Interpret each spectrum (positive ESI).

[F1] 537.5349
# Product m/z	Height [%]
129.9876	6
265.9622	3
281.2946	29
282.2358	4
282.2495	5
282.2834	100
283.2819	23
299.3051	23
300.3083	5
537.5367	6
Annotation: Composition C34H69N2O2+; not identified further. This scan alone may not settle the call. Some main peaks are unassigned, so the spectrum may be mixed. RT = 418 s

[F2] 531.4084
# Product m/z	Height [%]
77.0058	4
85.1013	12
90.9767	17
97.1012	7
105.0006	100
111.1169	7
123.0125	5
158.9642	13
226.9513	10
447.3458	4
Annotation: [M+H]+ of C30H58O5S; probably CCCCCCCCCCCCOC(=O)CCSCCC(=O)OCCCCCCC(O)CCCCC or a near isomer. Likely class: Carboxylic acids and derivatives. RT = 402 s.
Assigned peaks: 77.0058 C2H5OS+; 85.1013 C6H13+; 97.1012 C7H13+; 105.0006 C3H5O2S+; 111.1169 C8H15+
Chance of each structure for C30H58O5S [M+H]+: Didodecyl 3,3'-sulphinylbispropionate, CCCCCCCCCCCCOC(=O)CC[S+]([O-])CCC(=O)OCCCCCCCCCCCC, p=0.20; CCCCCCCCCCCCOC(=O)CCSCC(O)C(=O)OCCCCCCCCCCCC, p=0.07; CCCCCCCCCCCCOC(=O)CCSCCC(=O)OCCCCCCCCCCCCO (in silico), p=0.06; CCCCCCCCCCCCOC(=O)CCSCCC(=O)OCCCCCCC(O)CCCCC, p=0.05; other, p=0.62

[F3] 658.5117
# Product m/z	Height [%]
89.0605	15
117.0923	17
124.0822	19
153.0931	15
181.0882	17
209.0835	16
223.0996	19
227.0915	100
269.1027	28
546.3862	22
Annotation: Formula: undetermined. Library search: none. RT = 411 s

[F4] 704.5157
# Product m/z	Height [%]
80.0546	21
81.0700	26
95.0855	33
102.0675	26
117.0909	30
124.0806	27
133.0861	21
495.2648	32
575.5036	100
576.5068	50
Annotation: Formula: undetermined. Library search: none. RT = 411 s

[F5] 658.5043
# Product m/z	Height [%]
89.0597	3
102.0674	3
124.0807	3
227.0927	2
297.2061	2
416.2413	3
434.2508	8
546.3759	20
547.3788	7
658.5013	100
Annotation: Formula: undetermined. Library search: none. RT = 406 s

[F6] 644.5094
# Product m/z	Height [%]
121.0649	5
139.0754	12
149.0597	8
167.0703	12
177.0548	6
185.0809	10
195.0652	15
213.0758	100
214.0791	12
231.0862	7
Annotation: Ion C36H70NO8+, likely [M+NH4]+ of C36H66O8; structure open. RT = 399 s.
Assigned peaks: 121.0649 C8H9O+; 139.0754 C8H11O2+; 149.0597 C9H9O2+; 167.0703 C9H11O3+; 177.0548 C10H9O3+; 185.0809 C9H13O4+; 195.0652 C10H11O4+; 213.0758 C10H13O5+; 231.0862 C10H15O6+

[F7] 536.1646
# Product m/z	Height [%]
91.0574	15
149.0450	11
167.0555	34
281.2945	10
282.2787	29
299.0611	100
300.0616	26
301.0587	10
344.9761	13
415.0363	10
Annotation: Reads as siloxane background ion. RT = 412 s

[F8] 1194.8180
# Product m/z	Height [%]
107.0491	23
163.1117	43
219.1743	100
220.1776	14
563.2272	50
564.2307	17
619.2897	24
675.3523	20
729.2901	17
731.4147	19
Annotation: Likely Antioxidant 1010, CC(C)(C)c1cc(CCC(=O)OCC(COC(=O)CCc2cc(C(C)(C)C)c(O)c(C(C)(C)C)c2)(COC(=O)CCc2cc(C(C)(C)C)c(O)c(C(C)(C)C)c2)COC(=O)CCc2cc(C(C)(C)C)c(O)c(C(C)(C)C)c2)cc(C(C)(C)C)c1O (C73H108O12, [M+NH4]+). RT = 410 s.
Assigned peaks: 107.0491 C7H7O+ hydroxybenzyl; 163.1117 C11H15O+; 219.1743 C15H23O+ (piece *Cc1cc(C(C)(C)C)c(O)c(C(C)(C)C)c1); 675.3523 C40H51O9+; 729.2901 C41H45O12+; 731.4147 C44H59O9+
Chance of each structure for C73H108O12 [M+NH4]+: Antioxidant 1010, CC(C)(C)c1cc(CCC(=O)OCC(COC(=O)CCc2cc(C(C)(C)C)c(O)c(C(C)(C)C)c2)(COC(=O)CCc2cc(C(C)(C)C)c(O)c(C(C)(C)C)c2)COC(=O)CCc2cc(C(C)(C)C)c(O)c(C(C)(C)C)c2)cc(C(C)(C)C)c1O, p=0.84; other, p=0.16

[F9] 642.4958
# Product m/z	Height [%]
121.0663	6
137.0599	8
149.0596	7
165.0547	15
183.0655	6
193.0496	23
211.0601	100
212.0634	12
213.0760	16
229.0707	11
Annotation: [M+NH4]+ of C36H64O8; a weak lead is 4,6-bis(tridecoxycarbonyl)cyclohexane-1,3-dicarboxylic acid, CCCCCCCCCCCCCOC(=O)C1CC(C(=O)OCCCCCCCCCCCCC)C(C(=O)O)CC1C(=O)O or something close to it. Likely class: Carboxylic acids and derivatives. RT = 403 s.
Assigned peaks: 137.0599 C8H9O2+; 149.0596 C9H9O2+; 165.0547 C9H9O3+; 183.0655 C9H11O4+; 193.0496 C10H9O4+; 211.0601 C10H11O5+; 213.0760 C10H13O5+; 229.0707 C10H13O6+

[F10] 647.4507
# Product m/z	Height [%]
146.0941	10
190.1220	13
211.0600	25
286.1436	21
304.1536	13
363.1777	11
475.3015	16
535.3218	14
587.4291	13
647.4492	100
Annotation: Composition C36H64NaO8+; not identified further. This scan alone may not settle the call. RT = 403 s

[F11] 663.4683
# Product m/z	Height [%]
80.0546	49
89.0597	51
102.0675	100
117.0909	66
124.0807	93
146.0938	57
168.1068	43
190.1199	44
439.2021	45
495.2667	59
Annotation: Formula: undetermined. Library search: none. RT = 407 s

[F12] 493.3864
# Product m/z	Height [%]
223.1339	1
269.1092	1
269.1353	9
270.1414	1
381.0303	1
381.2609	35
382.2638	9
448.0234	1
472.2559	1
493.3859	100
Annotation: Tentative composition C28H54NaO5+. This scan alone may not settle the call. RT = 409 s.
Assigned peaks: 269.1353 C12H22NaO5+; 381.2609 C20H38NaO5+; 493.3859 C28H54NaO5+ (precursor)
Chance of each structure for C28H54O5 [M+Na]+: hexadecyl 2-(2-octan-4-yloxy-2-oxoethoxy)acetate, CCCCCCCCCCCCCCCCOC(=O)COCC(=O)OC(CCC)CCCC, p=0.10; other, p=0.90

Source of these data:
Species: Zea mays with Bacillus subtilis
Instrument: Q-Exactive
Preparation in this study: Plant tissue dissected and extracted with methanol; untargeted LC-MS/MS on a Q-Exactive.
Material: corn plant tissue
Treatment: Bacillus subtilis inoculation
Extract: methanol
Study: Corn-Bacillus Interaction V
Keywords: Metabolomics, LC-MS/MS, Corn, Plant Microbe interaction
